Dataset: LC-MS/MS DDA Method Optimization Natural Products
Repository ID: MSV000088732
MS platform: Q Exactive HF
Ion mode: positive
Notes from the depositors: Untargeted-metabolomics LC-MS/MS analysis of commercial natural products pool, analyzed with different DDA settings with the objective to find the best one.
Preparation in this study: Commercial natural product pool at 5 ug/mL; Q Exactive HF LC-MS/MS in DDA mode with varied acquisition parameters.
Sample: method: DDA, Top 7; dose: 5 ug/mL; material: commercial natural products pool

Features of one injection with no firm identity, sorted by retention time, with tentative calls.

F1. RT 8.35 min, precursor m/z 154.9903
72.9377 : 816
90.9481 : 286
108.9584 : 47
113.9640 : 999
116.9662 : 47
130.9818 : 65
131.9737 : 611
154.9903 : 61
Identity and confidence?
Reads as inorganic or metal-containing ion. (p = 0.80)

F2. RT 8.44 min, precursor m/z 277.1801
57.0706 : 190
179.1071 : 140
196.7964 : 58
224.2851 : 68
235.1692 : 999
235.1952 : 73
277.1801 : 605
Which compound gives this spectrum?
Tentatively (2,6-ditert-butyl-4-formylphenyl) acetate, CC(=O)Oc1c(C(C)(C)C)cc(C=O)cc1C(C)(C)C or a related isomer (C17H24O3, [M+H]+). (p = 0.50).
Fragment ions: 277.1801 precursor; 235.1692 C15H23O2+ loss of C2H2O; 179.1071 C11H15O2+ loss of C6H10O; 57.0706 C4H9+
Chance of each structure for C17H24O3 [M+H]+: (2,6-ditert-butyl-4-formylphenyl) acetate, CC(=O)Oc1c(C(C)(C)C)cc(C=O)cc1C(C)(C)C, p=0.21; (2,4-ditert-butyl-6-formylphenyl) acetate, CC(=O)Oc1c(C=O)cc(C(C)(C)C)cc1C(C)(C)C, p=0.05; (3,6-ditert-butyl-2-formylphenyl) acetate, CC(=O)Oc1c(C(C)(C)C)ccc(C(C)(C)C)c1C=O, p=0.03; CC(=O)OC=C1C=C(C(C)(C)C)C(=O)C(C(C)(C)C)=C1, p=0.03; not listed, p=0.68

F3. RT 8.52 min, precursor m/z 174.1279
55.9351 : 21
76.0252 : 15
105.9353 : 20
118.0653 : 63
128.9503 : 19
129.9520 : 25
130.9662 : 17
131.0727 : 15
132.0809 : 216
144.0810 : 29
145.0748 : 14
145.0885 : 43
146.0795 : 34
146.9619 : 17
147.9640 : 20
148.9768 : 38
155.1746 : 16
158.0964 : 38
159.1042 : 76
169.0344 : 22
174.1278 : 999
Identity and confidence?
Likely 2,2,4-Trimethyl-1,2-dihydroquinoline, CC1=CC(C)(C)Nc2ccccc21 (C12H15N, [M+H]+). Class: Quinolines and derivatives. (p = 0.88).
Fragment ions: 174.1278 precursor; 159.1042 C11H13N+•; 158.0964 C11H12N+ loss of CH4; 145.0885 C10H11N+•; 144.0810 C10H10N+ loss of C2H6; 132.0809 C9H10N+ loss of C3H6; 118.0653 C8H8N+ loss of C4H8
Chance of each structure for C12H15N [M+H]+: 2,2,4-Trimethyl-1,2-dihydroquinoline, CC1=CC(C)(C)Nc2ccccc21, p=0.88; not listed, p=0.12

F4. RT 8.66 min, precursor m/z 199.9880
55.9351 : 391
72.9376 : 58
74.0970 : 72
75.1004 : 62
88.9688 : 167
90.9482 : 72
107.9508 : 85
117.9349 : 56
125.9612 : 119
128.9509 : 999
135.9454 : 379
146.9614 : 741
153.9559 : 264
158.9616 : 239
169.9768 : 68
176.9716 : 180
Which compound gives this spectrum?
Reads as inorganic or metal-containing ion. (p = 0.80)

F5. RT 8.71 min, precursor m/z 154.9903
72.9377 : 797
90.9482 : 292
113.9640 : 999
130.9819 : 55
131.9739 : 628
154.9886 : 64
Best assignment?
Reads as inorganic or metal-containing ion. (p = 0.80)

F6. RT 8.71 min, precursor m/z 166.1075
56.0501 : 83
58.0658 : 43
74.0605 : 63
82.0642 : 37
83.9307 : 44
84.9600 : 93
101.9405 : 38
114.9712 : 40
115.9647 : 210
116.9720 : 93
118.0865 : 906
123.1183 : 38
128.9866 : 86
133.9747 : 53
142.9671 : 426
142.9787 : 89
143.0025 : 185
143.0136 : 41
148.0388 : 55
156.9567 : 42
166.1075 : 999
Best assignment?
Composition C6H16NO4+; not identified further.

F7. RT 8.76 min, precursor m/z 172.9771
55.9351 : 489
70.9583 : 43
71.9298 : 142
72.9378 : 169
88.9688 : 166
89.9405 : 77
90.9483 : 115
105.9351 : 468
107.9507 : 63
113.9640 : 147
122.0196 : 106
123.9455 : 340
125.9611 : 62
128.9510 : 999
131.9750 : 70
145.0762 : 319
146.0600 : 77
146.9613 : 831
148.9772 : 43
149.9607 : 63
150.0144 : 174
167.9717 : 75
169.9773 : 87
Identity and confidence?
Reads as inorganic or metal-containing ion. (p = 0.80)

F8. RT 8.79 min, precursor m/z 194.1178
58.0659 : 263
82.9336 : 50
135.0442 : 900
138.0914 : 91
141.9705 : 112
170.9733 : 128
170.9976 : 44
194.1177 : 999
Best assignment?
Likely formula C11H15NO2 ([M+H]+, ion C11H16NO2+). A better scan would help confirm this. (p = 0.75).
Fragment ions: 194.1177 precursor; 138.0914 C8H12NO+ loss of C3H4O; 135.0442 C8H7O2+ loss of C3H9N; 58.0659 C3H8N+

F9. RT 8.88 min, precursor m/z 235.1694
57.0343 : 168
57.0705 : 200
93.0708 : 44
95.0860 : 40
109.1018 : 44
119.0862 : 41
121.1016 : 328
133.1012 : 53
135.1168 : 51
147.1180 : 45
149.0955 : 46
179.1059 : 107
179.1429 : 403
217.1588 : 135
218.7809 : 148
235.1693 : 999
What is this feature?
Likely formula C15H22O2 ([M+H]+, ion C15H23O2+). (p = 0.89).
Fragment ions: 235.1693 precursor; 217.1588 C15H21O+ loss of H2O; 179.1429 C12H19O+ loss of C3H4O; 179.1059 C11H15O2+ loss of C4H8; 149.0955 C10H13O+ loss of C5H10O; 147.1180 C11H15+ loss of C4H8O2; 135.1168 C10H15+; 133.1012 C10H13+; 121.1016 C9H13+; 119.0862 C9H11+; 109.1018 C8H13+; 95.0860 C7H11+; 93.0708 C7H9+; 57.0705 C4H9+; 57.0343 C3H5O+

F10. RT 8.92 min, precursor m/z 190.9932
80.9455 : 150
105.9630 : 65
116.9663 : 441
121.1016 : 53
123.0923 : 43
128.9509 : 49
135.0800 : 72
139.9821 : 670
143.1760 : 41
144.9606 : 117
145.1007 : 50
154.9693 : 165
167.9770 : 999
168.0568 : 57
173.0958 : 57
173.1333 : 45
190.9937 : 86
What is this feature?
Reads as inorganic or metal-containing ion. (p = 0.80)

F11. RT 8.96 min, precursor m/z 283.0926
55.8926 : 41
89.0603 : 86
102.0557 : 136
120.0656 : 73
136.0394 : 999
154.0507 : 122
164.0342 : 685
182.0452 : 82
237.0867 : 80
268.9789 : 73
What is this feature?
Tentatively N-(3-formamido-2-hydroxybenzoyl)-l-threonine, CC(O)C(NC(=O)c1cccc(NC=O)c1O)C(=O)O or a related isomer (C12H14N2O6, [M+H]+). Class: Benzene and substituted derivatives. (p = 0.51).
Fragment ions: 237.0867 C11H13N2O4+ loss of CH2O2; 182.0452 C8H8NO4+; 164.0342 C8H6NO3+; 154.0507 C7H8NO3+; 136.0394 C7H6NO2+; 120.0656 C4H10NO3+; 102.0557 C4H8NO2+; 89.0603 C4H9O2+
Chance of each structure for C12H14N2O6 [M+H]+: N-(3-formamido-2-hydroxybenzoyl)-l-threonine, CC(O)C(NC(=O)c1cccc(NC=O)c1O)C(=O)O, p=0.30; COC(=O)C(CO)NC(=O)c1cccc(NC=O)c1O, p=0.05; CC(OC(=O)c1cccc(NC=O)c1O)C(N)C(=O)O (in silico), p=0.04; not listed, p=0.61

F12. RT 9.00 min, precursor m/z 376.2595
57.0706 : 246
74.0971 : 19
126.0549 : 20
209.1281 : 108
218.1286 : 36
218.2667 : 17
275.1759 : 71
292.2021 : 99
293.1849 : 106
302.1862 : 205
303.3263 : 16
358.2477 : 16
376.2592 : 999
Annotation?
Likely CC(C)(C)C(=O)Nc1cc(NC(=O)C(C)(C)C)cc(NC(=O)C(C)(C)C)c1 (C21H33N3O3, [M+H]+). Class: Benzene and substituted derivatives. (p = 0.74).
Fragment ions: 376.2592 precursor; 302.1862 C17H24N3O2+ loss of C4H10O; 292.2021 C16H26N3O2+ (piece *Nc1cc(NC(=O)C(C)(C)C)cc(NC(=O)C(C)(C)C)c1); 275.1759 C16H23N2O2+ (piece *c1cc(NC(=O)C(C)(C)C)cc(NC(=O)C(C)(C)C)c1); 218.1286 C12H16N3O+; 209.1281 C11H17N2O2+; 126.0549 C6H8NO2+; 74.0971 C4H12N+; 57.0706 C4H9+ (piece *C(C)(C)C)
Chance of each structure for C21H33N3O3 [M+H]+: CC(C)(C)C(=O)Nc1cc(NC(=O)C(C)(C)C)cc(NC(=O)C(C)(C)C)c1, p=0.74; not listed, p=0.26

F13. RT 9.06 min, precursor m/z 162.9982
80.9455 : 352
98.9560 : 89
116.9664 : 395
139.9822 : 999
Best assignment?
Reads as inorganic or metal-containing ion. (p = 0.80)

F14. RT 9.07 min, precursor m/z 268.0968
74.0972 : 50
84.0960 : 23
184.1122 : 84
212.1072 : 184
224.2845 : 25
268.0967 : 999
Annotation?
Best ion formula, uncertain: C16H14NO3+. (p = 0.83).
Fragment ions: 268.0967 precursor; 212.1072 C14H14NO+ loss of C2O2; 184.1122 C13H14N+ loss of C3O3
Chance of each structure for C16H15NO4 [M+H-H2O]+: Coumarin 343, O=C(O)c1cc2cc3c4c(c2oc1=O)CCCN4CCC3, p=0.30; not listed, p=0.70

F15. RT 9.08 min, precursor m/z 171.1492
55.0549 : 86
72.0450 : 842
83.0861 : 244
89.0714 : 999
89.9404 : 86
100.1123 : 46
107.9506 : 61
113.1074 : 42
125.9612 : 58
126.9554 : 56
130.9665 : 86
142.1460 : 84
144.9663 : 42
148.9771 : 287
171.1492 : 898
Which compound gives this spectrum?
Likely formula C9H18N2O ([M+H]+, ion C9H19N2O+). (p = 0.87).
Fragment ions: 171.1492 precursor; 113.1074 C6H13N2+ loss of C3H6O; 100.1123 C6H14N+ loss of C3H5NO; 89.0714 C3H9N2O+ loss of C6H10; 83.0861 C6H11+ loss of C3H8N2O; 72.0450 C3H6NO+ loss of C6H13N; 55.0549 C4H7+
Chance of each structure for C9H18N2O [M+H]+: 3-Cyclohexyl-1,1-dimethylurea, CN(C)C(=O)NC1CCCCC1, p=0.49; not listed, p=0.51

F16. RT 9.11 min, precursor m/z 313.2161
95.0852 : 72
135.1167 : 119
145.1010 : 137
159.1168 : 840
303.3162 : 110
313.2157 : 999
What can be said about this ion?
Likely formula C21H28O2 ([M+H]+, ion C21H29O2+). (p = 0.72).
Fragment ions: 313.2157 precursor; 159.1168 C12H15+; 145.1010 C11H13+; 135.1167 C10H15+; 95.0852 C7H11+
Chance of each structure for C21H28O2 [M+H]+: CC12CCC3C(CCC4=CC(=O)C5CCCC43C5)C1CCC2=O, p=0.13; C=C(C)C1CCC(=C)C2C1C=C(C)C(=O)C1CC(C)(C)C(=O)C12, p=0.04; CCC(O)c1ccc(CCCc2ccc(C(O)CC)cc2)cc1, p=0.03; not listed, p=0.80

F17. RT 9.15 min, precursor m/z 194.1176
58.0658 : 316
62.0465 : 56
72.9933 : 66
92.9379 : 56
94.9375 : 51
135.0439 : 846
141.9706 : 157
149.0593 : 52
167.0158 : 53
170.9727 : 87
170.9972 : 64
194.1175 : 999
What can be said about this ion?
Likely formula C11H15NO2 ([M+H]+, ion C11H16NO2+). A better scan would help confirm this. (p = 0.74).
Fragment ions: 194.1175 precursor; 149.0593 C9H9O2+ loss of C2H7N; 135.0439 C8H7O2+ loss of C3H9N; 58.0658 C3H8N+

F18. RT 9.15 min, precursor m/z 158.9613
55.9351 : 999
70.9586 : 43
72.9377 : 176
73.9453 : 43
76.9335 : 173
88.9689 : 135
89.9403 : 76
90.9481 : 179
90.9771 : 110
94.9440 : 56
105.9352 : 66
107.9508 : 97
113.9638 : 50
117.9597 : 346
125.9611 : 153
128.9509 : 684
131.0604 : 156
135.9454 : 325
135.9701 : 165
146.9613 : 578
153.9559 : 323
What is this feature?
Reads as inorganic or metal-containing ion. (p = 0.80)

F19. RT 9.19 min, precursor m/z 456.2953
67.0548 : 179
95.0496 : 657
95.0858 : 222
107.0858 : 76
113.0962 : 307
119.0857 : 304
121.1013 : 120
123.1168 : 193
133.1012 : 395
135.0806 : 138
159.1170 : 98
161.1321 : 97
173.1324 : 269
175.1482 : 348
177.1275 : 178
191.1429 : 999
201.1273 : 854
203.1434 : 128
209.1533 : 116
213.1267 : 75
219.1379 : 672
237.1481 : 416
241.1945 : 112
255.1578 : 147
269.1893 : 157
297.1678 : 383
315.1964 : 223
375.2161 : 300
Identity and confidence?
Tentatively C=CC1(C)CC(=O)C2(O)C(C)(O1)C(OC(=O)CCC)C(O)C1C(C)(C)CCC(O)C12C or a related isomer (C24H38O7, [M+NH4]+). Class: Prenol lipids. (p = 0.52).
Fragment ions: 375.2161 C22H31O5+ loss of C2H11NO2; 241.1945 C18H25+; 237.1481 C14H21O3+; 219.1379 C14H19O2+; 213.1267 C15H17O+; 209.1533 C13H21O2+; 203.1434 C14H19O+; 201.1273 C14H17O+; 191.1429 C13H19O+; 177.1275 C12H17O+; 175.1482 C13H19+; 173.1324 C13H17+; 161.1321 C12H17+; 159.1170 C12H15+; 135.0806 C9H11O+; 133.1012 C10H13+; 123.1168 C9H15+; 121.1013 C9H13+; 119.0857 C9H11+; 113.0962 C7H13O+; 107.0858 C8H11+; 95.0858 C7H11+; 95.0496 C6H7O+; 67.0548 C5H7+
